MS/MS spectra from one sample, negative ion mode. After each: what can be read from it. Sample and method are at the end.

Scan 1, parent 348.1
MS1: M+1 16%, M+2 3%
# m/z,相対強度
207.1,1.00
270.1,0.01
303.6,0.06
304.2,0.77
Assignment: [M-H]- of C16H19N3O4S; a weak lead is Ampicillin, CC1(C)SC2C(NC(=O)C(N)c3ccccc3)C(=O)N2C1C(=O)O or something close to it. A better scan would help confirm this. (p = 0.56). RT 39.3 min. Energy setting: 35.
Structure candidates for C16H19N3O4S [M-H]-, most likely first: Ampicillin, CC1(C)SC2C(NC(=O)C(N)c3ccccc3)C(=O)N2C1C(=O)O: 0.56 | CC1(C)SC2CN(NC(=O)Cc3ccccc3)C(=O)N2C1C(=O)O: 0.06 | Penicillin T, CC1(C)SC2C(NC(=O)Cc3ccc(N)cc3)C(=O)N2C1C(=O)O: 0.06 | cephradine, CC1=C(C(=O)O)N2C(=O)C(NC(=O)C(N)C3=CCC=CC3)C2SC1: 0.04 | none of these: 0.28

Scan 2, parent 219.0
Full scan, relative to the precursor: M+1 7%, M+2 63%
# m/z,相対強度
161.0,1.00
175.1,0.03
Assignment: Best ion formula, uncertain: C8H5Cl2O3-. RT 39.3 min. Energy setting: 35.

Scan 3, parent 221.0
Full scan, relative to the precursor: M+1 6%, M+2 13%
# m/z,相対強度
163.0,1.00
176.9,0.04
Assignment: The ion is C8H5Cl2O3-. The selected precursor is its M+2 isotope peak. RT 39.3 min. Energy setting: 35.

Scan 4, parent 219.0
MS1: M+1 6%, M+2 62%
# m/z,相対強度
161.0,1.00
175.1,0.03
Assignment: Best ion formula, uncertain: C8H5Cl2O3-. RT 39.3 min. Energy setting: 35.

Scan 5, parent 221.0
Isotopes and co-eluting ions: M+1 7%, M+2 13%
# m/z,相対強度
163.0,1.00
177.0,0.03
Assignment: The ion is C8H5Cl2O3-. The selected precursor is its M+2 isotope peak. RT 39.4 min. Energy setting: 35.

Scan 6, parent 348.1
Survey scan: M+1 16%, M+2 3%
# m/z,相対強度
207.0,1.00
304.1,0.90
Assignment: [M-H]- of C16H19N3O4S; a weak lead is Ampicillin, CC1(C)SC2C(NC(=O)C(N)c3ccccc3)C(=O)N2C1C(=O)O or something close to it. A better scan would help confirm this. (p = 0.56). RT 39.4 min. Energy setting: 35.
Structure candidates for C16H19N3O4S [M-H]-, most likely first: Ampicillin, CC1(C)SC2C(NC(=O)C(N)c3ccccc3)C(=O)N2C1C(=O)O: 0.56 | CC1(C)SC2CN(NC(=O)Cc3ccccc3)C(=O)N2C1C(=O)O: 0.06 | Penicillin T, CC1(C)SC2C(NC(=O)Cc3ccc(N)cc3)C(=O)N2C1C(=O)O: 0.06 | cephradine, CC1=C(C(=O)O)N2C(=O)C(NC(=O)C(N)C3=CCC=CC3)C2SC1: 0.04 | none of these: 0.28

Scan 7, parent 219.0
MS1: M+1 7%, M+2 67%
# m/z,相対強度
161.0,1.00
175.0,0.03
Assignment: Tentatively 2,4-Dichlorophenoxyacetic acid, O=C(O)COc1ccc(Cl)cc1Cl (C8H6Cl2O3, [M-H]-). RT 39.4 min. Energy setting: 35.

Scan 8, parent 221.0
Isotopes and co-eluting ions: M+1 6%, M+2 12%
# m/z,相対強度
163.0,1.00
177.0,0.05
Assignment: Best ion formula, uncertain: C8H5Cl2O3-. The selected precursor is its M+2 isotope peak. RT 39.4 min. Energy setting: 35.

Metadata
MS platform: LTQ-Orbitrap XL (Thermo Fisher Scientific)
Sample: blank or medium control
Study: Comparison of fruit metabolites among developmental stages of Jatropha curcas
